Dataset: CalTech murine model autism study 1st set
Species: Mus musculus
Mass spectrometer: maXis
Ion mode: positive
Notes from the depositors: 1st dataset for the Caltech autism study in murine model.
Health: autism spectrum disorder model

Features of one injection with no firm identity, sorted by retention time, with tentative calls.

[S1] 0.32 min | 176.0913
INTENSE, > 30 %:
130.049 [C5H8NO3+] 130.086 [C6H12NO2+] 176.091 [C7H14NO4+ precursor]
MODERATE, 10–30 %:
84.044 [C4H6NO+]
FAINT, ≤ 10 %:
102.054 [C4H8NO2+ (piece *CCC(N)C(=O)O)] 112.075 [C6H10NO+] 115.091 116.069 [C5H10NO2+] 129.100 131.034 [C5H7O4+] 131.054 131.086 141.011 158.045 158.087 159.071
ID: Likely Poly(gamma-ethyl L-glutamate), CCOC(=O)CCC(N)C(=O)O (C7H13NO4, [M+H]+). Likely class: Carboxylic acids and derivatives. (p = 0.73).
Candidates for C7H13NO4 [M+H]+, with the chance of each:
- 0.73 Poly(gamma-ethyl L-glutamate), CCOC(=O)CCC(N)C(=O)O
- 0.27 none of these

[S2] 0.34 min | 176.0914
INTENSE, > 30 %:
130.049 [C5H8NO3+] 176.091 [C7H14NO4+ precursor]
MODERATE, 10–30 %:
84.044 [C4H6NO+] 130.085 [C6H12NO2+]
FAINT, ≤ 10 %:
85.047 112.078 131.033 [C5H7O4+] 158.085 159.064 [C7H11O4+]
ID: Likely Poly(gamma-ethyl L-glutamate), CCOC(=O)CCC(N)C(=O)O (C7H13NO4, [M+H]+). Likely class: Carboxylic acids and derivatives. (p = 0.75).
Candidates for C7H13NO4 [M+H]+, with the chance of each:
- 0.75 Poly(gamma-ethyl L-glutamate), CCOC(=O)CCC(N)C(=O)O
- 0.25 none of these

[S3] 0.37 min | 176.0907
INTENSE, > 30 %:
84.043 [C4H6NO+] 130.048 [C5H8NO3+] 130.086 [C6H12NO2+] 176.091 [C7H14NO4+ precursor]
FAINT, ≤ 10 %:
85.027 [C4H5O2+] 88.043 98.974 102.055 104.999 112.080 116.070 [C5H10NO2+] 118.085 [C5H12NO2+] 131.035 131.087 134.044 [C4H8NO4+] 150.966 158.080 [C7H12NO3+] 159.065 [C7H11O4+]
ID: Likely Poly(gamma-ethyl L-glutamate), CCOC(=O)CCC(N)C(=O)O (C7H13NO4, [M+H]+). (p = 0.74).
Candidates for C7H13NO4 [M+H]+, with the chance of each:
- 0.74 Poly(gamma-ethyl L-glutamate), CCOC(=O)CCC(N)C(=O)O
- 0.26 none of these

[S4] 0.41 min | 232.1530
INTENSE, > 30 %:
232.153 [C11H22NO4+ precursor]
MODERATE, 10–30 %:
85.028 [C4H5O2+] 173.079 [C8H13O4+]
FAINT, ≤ 10 %:
85.953 88.039 [C3H6NO2+] 106.048 116.982 118.941 127.021 132.064 [C5H10NO3+] 132.099 132.957 133.102 138.926 139.023 141.017 143.009 144.103 144.956 157.986 158.009 158.123 158.991 162.973 163.030 168.988 171.009 172.958 175.095 [C8H15O4+] 176.114 186.026 190.957 191.015 212.976 215.137 216.131
ID: Ion formula probably C11H22NO4+. (p = 0.77)

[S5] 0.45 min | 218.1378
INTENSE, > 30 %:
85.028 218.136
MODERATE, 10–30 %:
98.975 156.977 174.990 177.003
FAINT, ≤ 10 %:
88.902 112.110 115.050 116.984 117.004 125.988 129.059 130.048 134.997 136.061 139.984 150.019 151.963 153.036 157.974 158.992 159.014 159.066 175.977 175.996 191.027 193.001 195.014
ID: Ion formula probably C10H20NO4+.

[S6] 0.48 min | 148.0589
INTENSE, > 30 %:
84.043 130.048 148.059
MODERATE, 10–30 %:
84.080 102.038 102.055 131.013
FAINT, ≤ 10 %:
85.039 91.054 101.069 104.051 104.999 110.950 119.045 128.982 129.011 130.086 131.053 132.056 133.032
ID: Losses from the precursor: H2O to 130.048, CH2O2 + H2O to 84.043. By mass alone: 102.055 C4H8NO2+, 85.039 C3H5N2O+.

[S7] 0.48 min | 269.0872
INTENSE, > 30 %:
136.060 [C4H10NO4+] 137.045 [C5H5N4O+ (piece *n1cnc2c(=O)nc[nH]c21)]
MODERATE, 10–30 %:
132.101
ID: Likely Inosine, O=c1nc[nH]c2c1ncn2C1OC(CO)C(O)C1O (C10H12N4O5, [M+H]+). Likely class: Purine nucleosides. (p = 0.88).
Candidates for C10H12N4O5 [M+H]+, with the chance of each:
- 0.88 Inosine, O=c1nc[nH]c2c1ncn2C1OC(CO)C(O)C1O
- 0.12 none of these

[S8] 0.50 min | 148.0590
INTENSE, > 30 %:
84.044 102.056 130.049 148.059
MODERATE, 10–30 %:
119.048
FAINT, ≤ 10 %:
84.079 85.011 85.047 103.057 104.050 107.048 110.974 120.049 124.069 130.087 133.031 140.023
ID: Losses from the precursor: H2O to 130.049. By mass alone: 130.049 C5H8NO3+, 84.044 C4H6NO+. Possible markers: 84.044 (glutamate or glutamine fragment).

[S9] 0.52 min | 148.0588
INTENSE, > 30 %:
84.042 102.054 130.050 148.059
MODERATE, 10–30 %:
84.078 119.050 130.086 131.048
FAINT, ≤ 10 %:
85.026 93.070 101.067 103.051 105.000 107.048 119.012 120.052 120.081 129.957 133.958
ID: Losses from the precursor: CH2O2 to 102.054, CH2O2 + H2O to 84.042. By mass alone: 102.054 C4H8NO2+.

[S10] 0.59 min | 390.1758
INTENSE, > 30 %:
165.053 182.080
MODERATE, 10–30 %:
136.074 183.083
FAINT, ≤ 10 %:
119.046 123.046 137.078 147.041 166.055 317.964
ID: Unknown.

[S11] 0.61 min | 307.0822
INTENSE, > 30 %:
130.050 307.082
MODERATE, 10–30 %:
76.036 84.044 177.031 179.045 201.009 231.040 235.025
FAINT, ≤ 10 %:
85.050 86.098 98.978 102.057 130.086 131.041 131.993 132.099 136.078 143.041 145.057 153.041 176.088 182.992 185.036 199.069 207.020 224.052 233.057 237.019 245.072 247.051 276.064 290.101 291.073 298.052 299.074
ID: By mass alone: 130.050 C5H8NO3+, 84.044 C4H6NO+. Possible markers: 84.044 (glutamate or glutamine fragment).

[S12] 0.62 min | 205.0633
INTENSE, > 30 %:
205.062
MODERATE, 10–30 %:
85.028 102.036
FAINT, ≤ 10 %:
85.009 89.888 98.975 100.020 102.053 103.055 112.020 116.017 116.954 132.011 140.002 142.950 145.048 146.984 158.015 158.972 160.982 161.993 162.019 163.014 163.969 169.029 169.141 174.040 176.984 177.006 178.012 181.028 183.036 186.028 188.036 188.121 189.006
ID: The ion is C7H13N2O3S+. This scan alone may not settle the call.

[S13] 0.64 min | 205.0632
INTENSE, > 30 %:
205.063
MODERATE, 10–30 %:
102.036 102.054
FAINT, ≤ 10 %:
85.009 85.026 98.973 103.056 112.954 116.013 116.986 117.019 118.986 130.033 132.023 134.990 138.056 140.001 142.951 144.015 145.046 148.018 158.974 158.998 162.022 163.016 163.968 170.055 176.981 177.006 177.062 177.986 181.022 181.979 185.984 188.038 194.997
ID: The ion is C7H13N2O3S+. This scan alone may not settle the call.

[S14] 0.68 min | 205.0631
INTENSE, > 30 %:
205.063 [C7H13N2O3S+ precursor]
MODERATE, 10–30 %:
102.037 [C4H8NS+]
FAINT, ≤ 10 %:
76.039 [C2H6NO2+] 84.042 84.955 85.012 85.027 [C4H5O2+] 86.006 [C3H4NS+] 86.097 98.974 102.054 [C4H8NO2+] 113.006 116.014 132.007 132.956 142.954 144.009 144.977 145.046 146.010 146.046 146.073 152.083 154.956 158.973 162.021 [C5H8NO3S+] 163.013 174.024 176.978 177.006 181.033 181.978 183.021 186.027 186.957 188.035
ID: Likely formula C7H12N2O3S ([M+H]+, ion C7H13N2O3S+). Likely class: Carboxylic acids and derivatives. This scan alone may not settle the call. (p = 0.80).
Candidates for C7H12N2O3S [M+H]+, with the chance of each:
- 0.27 2-[(2-methyl-1,3-thiazolidine-4-carbonyl)amino]acetic acid, CC1NC(C(=O)NCC(=O)O)CS1
- 0.73 none of these

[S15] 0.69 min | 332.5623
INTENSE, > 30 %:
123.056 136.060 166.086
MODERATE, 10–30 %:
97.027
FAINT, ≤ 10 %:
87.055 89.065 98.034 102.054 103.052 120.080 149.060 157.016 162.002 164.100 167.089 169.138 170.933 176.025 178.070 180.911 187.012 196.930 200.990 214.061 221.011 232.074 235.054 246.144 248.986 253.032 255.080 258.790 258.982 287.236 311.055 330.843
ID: By mass alone: 120.080 C8H10N+, 102.054 C4H8NO2+, 98.034 C3H4N3O+, 87.055 C3H7N2O+.

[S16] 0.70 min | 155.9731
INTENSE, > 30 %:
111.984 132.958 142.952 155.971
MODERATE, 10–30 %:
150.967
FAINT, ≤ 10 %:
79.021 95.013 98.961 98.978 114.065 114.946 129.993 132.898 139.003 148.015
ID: Reads as inorganic or metal-containing ion. (p = 0.80)
